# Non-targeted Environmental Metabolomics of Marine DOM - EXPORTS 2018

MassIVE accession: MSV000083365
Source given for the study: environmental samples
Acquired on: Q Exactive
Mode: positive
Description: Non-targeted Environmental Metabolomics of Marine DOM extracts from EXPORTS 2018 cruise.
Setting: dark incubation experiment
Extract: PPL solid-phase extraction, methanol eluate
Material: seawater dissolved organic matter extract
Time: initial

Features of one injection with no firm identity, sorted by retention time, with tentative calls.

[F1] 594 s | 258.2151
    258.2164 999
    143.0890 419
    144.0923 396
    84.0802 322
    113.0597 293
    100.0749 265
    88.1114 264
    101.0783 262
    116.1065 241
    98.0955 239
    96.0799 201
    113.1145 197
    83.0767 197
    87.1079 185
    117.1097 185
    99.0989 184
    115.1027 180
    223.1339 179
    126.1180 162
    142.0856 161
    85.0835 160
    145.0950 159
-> Formula: undetermined. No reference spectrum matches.

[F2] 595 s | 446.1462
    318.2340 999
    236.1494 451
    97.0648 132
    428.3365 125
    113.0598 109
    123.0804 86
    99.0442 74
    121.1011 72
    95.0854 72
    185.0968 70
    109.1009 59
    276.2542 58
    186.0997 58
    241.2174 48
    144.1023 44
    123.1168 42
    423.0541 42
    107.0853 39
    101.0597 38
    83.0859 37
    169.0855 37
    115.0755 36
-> Low-mass fragments fit 121.1011 C9H13+, 113.0598 C6H9O2+, 109.1009 C8H13+, 99.0442 C5H7O2+, 97.0648 C6H9O+, 95.0854 C7H11+. Formula: undetermined. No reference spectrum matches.

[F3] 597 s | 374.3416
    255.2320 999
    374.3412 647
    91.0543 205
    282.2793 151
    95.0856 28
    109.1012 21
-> Composition C25H44NO+; not identified further.

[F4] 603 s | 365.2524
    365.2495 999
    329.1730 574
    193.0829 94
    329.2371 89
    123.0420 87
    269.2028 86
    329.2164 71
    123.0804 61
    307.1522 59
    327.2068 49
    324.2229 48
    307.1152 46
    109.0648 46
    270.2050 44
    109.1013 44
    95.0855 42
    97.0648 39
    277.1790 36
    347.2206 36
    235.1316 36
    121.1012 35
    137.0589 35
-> Low-mass fragments fit 121.1012 C9H13+, 109.1013 C8H13+, 109.0648 C7H9O+, 97.0648 C6H9O+, 95.0855 C7H11+. Formula: undetermined. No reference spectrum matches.

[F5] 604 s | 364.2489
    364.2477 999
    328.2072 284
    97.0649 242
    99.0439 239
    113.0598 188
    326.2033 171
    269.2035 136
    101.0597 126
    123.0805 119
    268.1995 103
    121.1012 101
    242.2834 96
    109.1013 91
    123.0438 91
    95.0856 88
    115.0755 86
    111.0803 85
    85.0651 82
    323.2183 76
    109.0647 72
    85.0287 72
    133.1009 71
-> Low-mass fragments fit 133.1009 C10H13+, 123.0438 C7H7O2+, 121.1012 C9H13+, 115.0755 C6H11O2+, 113.0598 C6H9O2+, 111.0803 C7H11O+, 109.1013 C8H13+, 109.0647 C7H9O+, 101.0597 C5H9O2+, 99.0439 C5H7O2+, 97.0649 C6H9O+, 95.0856 C7H11+, 85.0651 C5H9O+, 85.0287 C4H5O2+. Formula: undetermined. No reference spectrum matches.

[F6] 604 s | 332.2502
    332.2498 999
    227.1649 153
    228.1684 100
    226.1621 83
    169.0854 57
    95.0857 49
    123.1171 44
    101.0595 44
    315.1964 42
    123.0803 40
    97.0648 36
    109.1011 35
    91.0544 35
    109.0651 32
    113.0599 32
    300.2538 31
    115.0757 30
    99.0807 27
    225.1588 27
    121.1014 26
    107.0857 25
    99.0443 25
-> Low-mass fragments fit 123.1171 C9H15+, 121.1014 C9H13+, 115.0757 C6H11O2+, 113.0599 C6H9O2+, 109.1011 C8H13+, 109.0651 C7H9O+, 107.0857 C8H11+, 101.0595 C5H9O2+, 99.0807 C6H11O+, 99.0443 C5H7O2+, 97.0648 C6H9O+, 95.0857 C7H11+, 91.0544 C7H7+. Possible markers: 91.0544 (benzyl or tropylium). Formula: undetermined. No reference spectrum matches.

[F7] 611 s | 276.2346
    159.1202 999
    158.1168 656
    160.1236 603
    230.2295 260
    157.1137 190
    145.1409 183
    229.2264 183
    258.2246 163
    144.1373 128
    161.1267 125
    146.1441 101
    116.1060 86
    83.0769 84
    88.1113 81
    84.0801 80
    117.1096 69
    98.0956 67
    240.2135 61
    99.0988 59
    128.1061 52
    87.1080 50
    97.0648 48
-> Mass differences fit H2O to 258.2246, CH2O2 to 230.2295. Formula: undetermined. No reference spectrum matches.

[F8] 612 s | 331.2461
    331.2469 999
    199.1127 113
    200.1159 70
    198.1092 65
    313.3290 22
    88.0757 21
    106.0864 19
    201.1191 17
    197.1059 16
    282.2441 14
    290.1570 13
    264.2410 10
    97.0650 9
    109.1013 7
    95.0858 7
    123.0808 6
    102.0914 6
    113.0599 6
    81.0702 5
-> Low-mass fragments fit 109.1013 C8H13+, 106.0864 C4H12NO2+, 102.0914 C5H12NO+, 97.0650 C6H9O+, 95.0858 C7H11+, 88.0757 C4H10NO+. Formula: undetermined. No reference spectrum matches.
